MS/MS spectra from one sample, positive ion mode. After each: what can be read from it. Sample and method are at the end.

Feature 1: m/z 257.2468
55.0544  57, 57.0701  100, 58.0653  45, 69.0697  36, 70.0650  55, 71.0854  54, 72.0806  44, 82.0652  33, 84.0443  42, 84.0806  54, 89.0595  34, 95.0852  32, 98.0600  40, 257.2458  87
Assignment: By mass alone: 89.0595 C4H9O2+, 71.0854 C5H11+, 69.0697 C5H9+, 57.0701 C4H9+, 55.0544 C4H7+. Often a marker: 89.0595 (polyethylene glycol unit); isomers are possible. Formula: undetermined. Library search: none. It comes off at 0.2 min.

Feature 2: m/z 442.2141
60.0558  19, 70.0650  55 <C4H8N+>, 72.0806  7 <C4H10N+>, 84.0806  4 <C5H10N+>, 86.0963  4 <C5H12N+>, 110.0710  11 <C5H8N3+>, 116.0704  17 <C5H10NO2+>, 130.0970  6 <C5H12N3O+>, 158.0920  6 <C6H12N3O2+>, 175.1186  100 <C6H15N4O2+>
Assignment: Ion formula probably C16H28N9O6+. This ion alone may not settle the call. (p = 0.59). It comes off at 0.5 min.

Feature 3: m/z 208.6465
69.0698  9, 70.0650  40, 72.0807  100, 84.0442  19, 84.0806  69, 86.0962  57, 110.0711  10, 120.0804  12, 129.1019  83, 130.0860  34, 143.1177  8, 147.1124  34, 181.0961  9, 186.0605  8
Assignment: Formula: undetermined. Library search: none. It comes off at 0.7 min.

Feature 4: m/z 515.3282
70.0651  80 <C4H8N+>, 72.0807  29 <C4H10N+>, 84.0444  16 <C4H6NO+>, 84.0805  10 <C5H10N+>, 86.0962  93 <C5H12N+>, 110.0709  13 <C5H8N3+>, 116.0704  14 <C5H10NO2+>, 129.1022  9 <C6H13N2O+>, 131.1177  15 <C6H15N2O+>, 158.0921  20 <C6H12N3O2+>, 175.1187  15 <C6H15N4O2+>, 183.1123  10 <C9H15N2O2+>, 242.1494  9 <C11H20N3O3+>, 515.3287  100 <C22H43N8O6+ (precursor)>
Assignment: Ion formula probably C22H43N8O6+. (p = 0.71). It comes off at 1.8 min.

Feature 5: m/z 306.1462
56.0496  20 <C3H6N+>, 70.0650  30 <C4H8N+>, 72.0806  100 <C4H10N+>, 74.0598  39 <C3H8NO+>, 86.0962  18 <C5H12N+>, 104.0526  17 <C4H10NS+>, 129.1019  57 <C6H13N2O+>, 146.0596  29 <C9H8NO+>, 150.0578  44 <C5H12NO2S+>, 157.0968  17 <C7H13N2O2+>, 159.0913  22 <C10H11N2+>, 188.0702  60, 205.0967  30 <C11H13N2O2+>, 306.1444  28 <C12H24N3O4S+ (precursor)>
Assignment: Likely formula C12H23N3O4S ([M+H]+, ion C12H24N3O4S+). (p = 0.87). It comes off at 1.9 min.
Possible structures for C12H23N3O4S [M+H]+ (probability): Val-Gly-Met, CSCCC(NC(=O)CNC(=O)C(N)C(C)C)C(=O)O: 0.41; other: 0.59

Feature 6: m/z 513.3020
70.0650  45 <C4H8N+>, 84.0806  48 <C5H10N+>, 110.0710  6 <C5H8N3+>, 129.1019  100 <C6H13N2O+>, 186.1233  43 <C8H16N3O2+>, 215.1385  12 <C10H19N2O3+>, 281.1601  6 <C13H21N4O3+>, 299.1707  11 <C13H23N4O4+>, 513.3022  20 <C23H41N6O7+ (precursor)>
Assignment: Ion formula probably C23H41N6O7+. This ion alone may not settle the call. (p = 0.86). It comes off at 2.1 min.

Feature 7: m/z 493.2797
70.0650  27 <C4H8N+>, 84.0805  17 <C5H10N+>, 86.0961  18 <C5H12N+>, 91.0539  20 <C7H7+>, 98.0961  17 <C6H12N+>, 100.0754  14 <C5H10NO+>, 112.1117  16 <C7H14N+>, 119.0488  42 <C8H7O+>, 120.0566  39 <C8H8O+•>, 146.0357  11 <C9H6O2+•>, 155.1174  36 <C8H15N2O+>, 251.0694  22 <C16H11O3+>, 265.0851  47 <C17H13O3+>, 493.2794  100 <C28H37N4O4+ (precursor)>
Assignment: Likely formula C28H36N4O4 ([M+H]+, ion C28H37N4O4+). (p = 0.77). It comes off at 2.2 min.
Possible structures for C28H36N4O4 [M+H]+ (probability): O=C1C2c3cc(ccc3OC2c2ccc(O)cc2)C2CC(O)=NCCCN1CCCCNCCCN2: 0.24; O=C1CC2NCCCNCCCCN(CCCN1)C(=O)C=Cc1ccc(O)c(c1)Oc1ccc2cc1: 0.20; O=C1CC2NCCCNCCCCN(CCCN1)C(=O)C1c3c(cccc32)OC1c1ccc(O)cc1: 0.06; O=C1CC2NCCCCNCCCN(CCCN1)C(=O)C1c3cc2ccc3OC1c1ccc(O)cc1: 0.03; other: 0.47

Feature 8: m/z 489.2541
70.0650  97 <C4H8N+>, 72.0806  20 <C4H10N+>, 84.0442  19 <C4H6NO+>, 86.0962  100 <C5H12N+>, 102.0547  13 <C4H8NO2+>, 132.1016  8 <C6H14NO2+>, 183.1487  10 <C10H19N2O+>, 211.1436  13 <C11H19N2O2+>, 215.1386  11 <C10H19N2O3+>, 229.1178  11 <C10H17N2O4+>, 243.1333  22 <C11H19N2O4+>, 279.1331  15 <C14H19N2O4+>, 358.1595  8 <C15H24N3O7+>, 376.1860  12 <C19H26N3O5+>
Assignment: Likely formula C21H36N4O9 ([M+H]+, ion C21H37N4O9+). Class: Polypeptides. (p = 0.89). It comes off at 2.3 min.

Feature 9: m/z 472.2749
70.0650  100 <C4H8N+>, 72.0806  50 <C4H10N+>, 84.0442  9 <C4H6NO+>, 84.0806  19 <C5H10N+>, 86.0962  59 <C5H12N+>, 107.0488  8 <C7H7O+>, 110.0710  8 <C5H8N3+>, 116.0703  7 <C5H10NO2+>, 129.1019  14 <C6H13N2O+>, 137.0594  11 <C8H9O2+>, 206.1171  9 <C12H16NO2+>, 229.1540  15 <C11H21N2O3+>, 230.1575  8, 236.1274  8 <C13H18NO3+>
Assignment: Likely formula C21H37N5O7 ([M+H]+, ion C21H38N5O7+). A better scan would help confirm this. (p = 0.86). It comes off at 2.3 min.

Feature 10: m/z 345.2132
70.0650  17 <C4H8N+>, 72.0807  45 <C4H10N+>, 74.0599  21 <C3H8NO+>, 84.0806  7 <C5H10N+>, 86.0962  100 <C5H12N+>, 101.0707  11 <C4H9N2O+>, 120.0805  7 <C8H10N+>, 132.1017  9 <C6H14NO2+>, 142.1223  9 <C8H16NO+>, 187.1437  59 <C9H19N2O2+>, 201.1230  11 <C9H17N2O3+>, 215.1035  9, 215.1385  29 <C10H19N2O3+>, 229.1178  10 <C10H17N2O4+>
Assignment: Likely formula C15H28N4O5 ([M+H]+, ion C15H29N4O5+). A better scan would help confirm this. (p = 0.80). It comes off at 2.3 min.
Possible structures for C15H28N4O5 [M+H]+ (probability): Val-Asn-Ile, CCC(C)C(NC(=O)C(CC(N)=O)NC(=O)C(N)C(C)C)C(=O)O: 0.13; Val-Asn-Leu, CC(C)CC(NC(=O)C(CC(N)=O)NC(=O)C(N)C(C)C)C(=O)O: 0.10; other: 0.77

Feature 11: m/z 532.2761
70.0650  73 <C4H8N+>, 72.0807  36 <C4H10N+>, 86.0962  47 <C5H12N+>, 110.0710  7 <C5H8N3+>, 120.0805  21 <C8H10N+>, 130.0648  13 <C9H8N+>, 132.0805  24 <C9H10N+>, 144.0804  13 <C10H10N+>, 159.0913  100 <C10H11N2+>, 170.0596  8 <C11H8NO+>, 187.1072  7 <C8H15N2O3+>, 215.1385  13 <C10H19N2O3+>, 301.1541  14 <C17H21N2O3+>, 318.1804  20 <C17H24N3O3+>
Assignment: Likely formula C26H37N5O7 ([M+H]+, ion C26H38N5O7+). Class: Polypeptides. (p = 0.88). It comes off at 2.4 min.
Possible structures for C26H37N5O7 [M+H]+ (probability): CCC(C)C(NC(=O)C(Cc1c[nH]c2ccccc12)NC(=O)C(CC(=O)O)NC(=O)C(N)C(C)C)C(=O)O (in silico): 0.08; CC(C)CC(NC(=O)C(Cc1c[nH]c2ccccc12)NC(=O)C(CC(=O)O)NC(=O)C(N)C(C)C)C(=O)O (in silico): 0.04; other: 0.88

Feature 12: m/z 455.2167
59.0493  16 <C3H7O+>, 70.0650  56 <C4H8N+>, 81.0697  7 <C6H9+>, 86.0962  46 <C5H12N+>, 93.0697  7 <C7H9+>, 117.0332  18 <C8H5O+>, 131.0701  11 <C6H11O3+>, 145.0281  55 <C9H5O2+>, 149.0596  7 <C9H9O2+>, 165.0906  10 <C10H13O2+>, 177.0542  100 <C10H9O3+>, 191.0697  17 <C11H11O3+>, 229.1542  29 <C11H21N2O3+>, 279.1698  37 <C15H23N2O3+>
Assignment: Likely formula C25H30N2O6 ([M+H]+, ion C25H31N2O6+). A better scan would help confirm this. (p = 0.91). It comes off at 2.5 min.

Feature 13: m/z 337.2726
55.0544  30 <C4H7+>, 67.0542  74 <C5H7+>, 69.0698  37 <C5H9+>, 79.0540  21 <C6H7+>, 81.0697  78 <C6H9+>, 83.0853  19 <C6H11+>, 93.0696  24 <C7H9+>, 95.0853  57 <C7H11+>, 109.1009  23 <C8H13+>, 183.1163  20 <C14H15+>, 209.1319  100, 227.1424  43, 319.2409  59, 337.2743  62 <C21H37O3+ (precursor)>
Assignment: Composition C21H37O3+; not identified further. (p = 0.92). It comes off at 2.9 min.

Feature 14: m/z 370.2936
55.0544  6 <C4H7+>, 60.0445  21 <C2H6NO+>, 67.0542  18 <C5H7+>, 69.0698  6 <C5H9+>, 79.0540  5 <C6H7+>, 81.0697  25 <C6H9+>, 85.0282  5 <C4H5O2+>, 93.0697  7 <C7H9+>, 95.0853  22 <C7H11+>, 107.0852  5 <C8H11+>, 109.1009  9 <C8H13+>, 296.2578  5 <C18H34NO2+>, 328.2835  12 <C19H38NO3+>, 370.2940  100 <C21H40NO4+ (precursor)>
Assignment: Ion formula probably C21H40NO4+. (p = 0.57). It comes off at 3.0 min.

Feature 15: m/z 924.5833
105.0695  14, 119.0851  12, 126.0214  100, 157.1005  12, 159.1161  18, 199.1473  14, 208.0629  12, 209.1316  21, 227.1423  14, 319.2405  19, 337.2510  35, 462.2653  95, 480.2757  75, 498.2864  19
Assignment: By mass alone: 159.1161 C12H15+, 157.1005 C12H13+, 119.0851 C9H11+, 105.0695 C8H9+. Formula: undetermined. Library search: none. It comes off at 3.0 min.

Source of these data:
Source: Mus musculus
Acquired on: Q Exactive
Study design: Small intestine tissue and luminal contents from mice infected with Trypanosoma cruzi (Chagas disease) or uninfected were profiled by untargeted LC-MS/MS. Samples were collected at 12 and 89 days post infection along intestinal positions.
Run details: treatment: uninfected control; time: 89 days post infection; material: small intestine contents; method: C8 reverse phase, positive mode, Q Exactive ddMS2
Data set: Mice GIMap Small-Intestine Positive
Accession: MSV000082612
